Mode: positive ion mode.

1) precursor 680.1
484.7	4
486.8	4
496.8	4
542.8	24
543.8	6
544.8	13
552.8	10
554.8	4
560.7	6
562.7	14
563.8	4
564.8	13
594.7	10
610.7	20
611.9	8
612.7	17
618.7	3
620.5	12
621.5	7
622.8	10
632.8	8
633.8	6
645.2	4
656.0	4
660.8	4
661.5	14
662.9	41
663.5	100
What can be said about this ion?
Reads as inorganic or metal-containing ion. RT 3221 s.

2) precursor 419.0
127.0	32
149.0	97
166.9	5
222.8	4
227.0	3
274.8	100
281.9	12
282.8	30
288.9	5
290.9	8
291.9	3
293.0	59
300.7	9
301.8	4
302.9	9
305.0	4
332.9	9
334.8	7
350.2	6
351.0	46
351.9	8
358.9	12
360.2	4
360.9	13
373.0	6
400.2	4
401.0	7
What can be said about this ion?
Reads as inorganic or metal-containing ion. RT 3282 s.

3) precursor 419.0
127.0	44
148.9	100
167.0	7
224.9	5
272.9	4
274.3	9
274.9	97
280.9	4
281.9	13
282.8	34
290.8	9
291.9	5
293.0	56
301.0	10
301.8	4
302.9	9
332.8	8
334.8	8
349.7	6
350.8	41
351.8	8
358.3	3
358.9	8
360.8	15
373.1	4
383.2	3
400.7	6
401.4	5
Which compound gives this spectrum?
Reads as inorganic or metal-containing ion. RT 3239 s.

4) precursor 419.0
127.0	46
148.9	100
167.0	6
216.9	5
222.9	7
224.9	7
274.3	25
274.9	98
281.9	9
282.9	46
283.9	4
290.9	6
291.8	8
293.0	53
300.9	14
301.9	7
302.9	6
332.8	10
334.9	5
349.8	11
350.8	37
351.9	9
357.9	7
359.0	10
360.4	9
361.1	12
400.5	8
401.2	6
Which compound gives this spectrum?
Reads as inorganic or metal-containing ion. RT 3211 s.

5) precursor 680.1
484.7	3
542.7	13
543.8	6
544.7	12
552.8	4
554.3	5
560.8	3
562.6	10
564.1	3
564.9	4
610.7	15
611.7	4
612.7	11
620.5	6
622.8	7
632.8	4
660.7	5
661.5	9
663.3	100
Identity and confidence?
Reads as inorganic or metal-containing ion. RT 3124 s.

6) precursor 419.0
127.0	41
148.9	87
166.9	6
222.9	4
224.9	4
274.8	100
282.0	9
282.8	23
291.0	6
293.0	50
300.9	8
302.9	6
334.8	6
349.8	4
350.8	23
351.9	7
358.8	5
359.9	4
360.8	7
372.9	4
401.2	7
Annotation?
Reads as inorganic or metal-containing ion. RT 3180 s.

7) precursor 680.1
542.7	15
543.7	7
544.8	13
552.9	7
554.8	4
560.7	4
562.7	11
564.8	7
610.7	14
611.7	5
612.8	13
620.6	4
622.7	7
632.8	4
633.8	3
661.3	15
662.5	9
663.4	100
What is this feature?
Reads as inorganic or metal-containing ion. RT 3156 s.

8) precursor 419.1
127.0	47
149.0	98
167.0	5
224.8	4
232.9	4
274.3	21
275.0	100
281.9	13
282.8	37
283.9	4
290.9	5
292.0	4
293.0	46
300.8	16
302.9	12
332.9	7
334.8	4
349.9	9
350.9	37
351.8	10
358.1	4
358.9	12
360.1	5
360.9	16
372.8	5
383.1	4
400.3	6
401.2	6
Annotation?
Reads as inorganic or metal-containing ion. RT 3186 s.

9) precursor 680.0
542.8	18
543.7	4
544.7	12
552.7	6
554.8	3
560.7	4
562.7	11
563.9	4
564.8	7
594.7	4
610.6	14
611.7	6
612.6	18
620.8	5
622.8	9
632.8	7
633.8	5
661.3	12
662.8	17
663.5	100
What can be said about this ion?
Reads as inorganic or metal-containing ion. RT 3237 s.

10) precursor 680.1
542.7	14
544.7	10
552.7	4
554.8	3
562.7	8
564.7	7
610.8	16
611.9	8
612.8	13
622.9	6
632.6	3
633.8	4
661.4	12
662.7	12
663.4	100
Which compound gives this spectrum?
Reads as inorganic or metal-containing ion. RT 3134 s.

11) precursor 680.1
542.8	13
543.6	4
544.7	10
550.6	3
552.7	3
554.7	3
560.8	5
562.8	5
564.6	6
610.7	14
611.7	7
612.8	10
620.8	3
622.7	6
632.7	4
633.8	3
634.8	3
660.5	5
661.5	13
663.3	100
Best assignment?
Reads as inorganic or metal-containing ion. RT 3150 s.

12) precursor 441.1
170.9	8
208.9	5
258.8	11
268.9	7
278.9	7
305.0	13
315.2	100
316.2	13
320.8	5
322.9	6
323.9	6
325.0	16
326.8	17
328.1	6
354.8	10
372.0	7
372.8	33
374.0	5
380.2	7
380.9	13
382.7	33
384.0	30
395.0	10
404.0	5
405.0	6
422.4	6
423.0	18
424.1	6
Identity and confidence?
Reads as inorganic or metal-containing ion. RT 3278 s.

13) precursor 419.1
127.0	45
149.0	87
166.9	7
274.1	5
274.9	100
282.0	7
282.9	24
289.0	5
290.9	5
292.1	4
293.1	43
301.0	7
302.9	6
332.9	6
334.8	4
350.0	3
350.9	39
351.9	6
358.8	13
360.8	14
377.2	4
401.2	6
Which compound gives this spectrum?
Reads as inorganic or metal-containing ion. RT 3272 s.

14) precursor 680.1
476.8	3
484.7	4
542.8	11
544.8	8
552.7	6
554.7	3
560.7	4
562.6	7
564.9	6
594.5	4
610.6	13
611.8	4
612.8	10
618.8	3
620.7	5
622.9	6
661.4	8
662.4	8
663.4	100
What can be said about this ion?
Reads as inorganic or metal-containing ion. RT 3129 s.

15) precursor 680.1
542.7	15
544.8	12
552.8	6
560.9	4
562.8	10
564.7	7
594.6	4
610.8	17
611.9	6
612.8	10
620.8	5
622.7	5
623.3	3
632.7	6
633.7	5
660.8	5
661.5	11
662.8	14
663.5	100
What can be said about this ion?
Reads as inorganic or metal-containing ion. RT 3172 s.

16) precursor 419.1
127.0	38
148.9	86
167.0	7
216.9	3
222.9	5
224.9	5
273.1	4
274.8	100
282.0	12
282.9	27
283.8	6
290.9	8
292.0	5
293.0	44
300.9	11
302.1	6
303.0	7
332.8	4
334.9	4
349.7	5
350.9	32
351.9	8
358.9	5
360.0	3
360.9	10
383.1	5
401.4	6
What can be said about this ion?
Reads as inorganic or metal-containing ion. RT 3231 s.

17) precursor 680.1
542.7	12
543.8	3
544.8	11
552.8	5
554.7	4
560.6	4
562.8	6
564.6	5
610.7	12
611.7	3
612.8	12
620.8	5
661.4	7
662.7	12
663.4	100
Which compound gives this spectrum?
Reads as inorganic or metal-containing ion. RT 3253 s.

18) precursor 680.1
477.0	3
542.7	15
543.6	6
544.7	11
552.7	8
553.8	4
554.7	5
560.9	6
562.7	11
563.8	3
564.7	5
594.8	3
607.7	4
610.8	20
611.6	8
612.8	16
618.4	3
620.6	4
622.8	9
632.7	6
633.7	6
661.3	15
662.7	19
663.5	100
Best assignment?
Reads as inorganic or metal-containing ion. RT 3199 s.

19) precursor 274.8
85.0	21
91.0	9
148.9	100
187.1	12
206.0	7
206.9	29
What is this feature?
Reads as inorganic or metal-containing ion. RT 3180 s.

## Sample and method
Sample origin: Pelagomonas sp.
MS platform: LTQ XL
Study design: Total lipid extracts of five marine eukaryotic phytoplankton cultures were profiled by intact polar lipid mass spectrometry in positive mode. The design compares lipid profiles across different phytoplankton species, with one Pelagomonas culture grown without iron.
Preparation in this study: Total lipid extracts of phytoplankton cultures analysed by LC-MS on an LTQ XL in positive ion mode.
Sample metadata: method: LTQ XL, positive mode; medium: iron-free medium; extract: total lipid extract; strain: CCMP1756
Data set: Eukaryotic marine phytoplankton cultures total lipid extracts positive mode
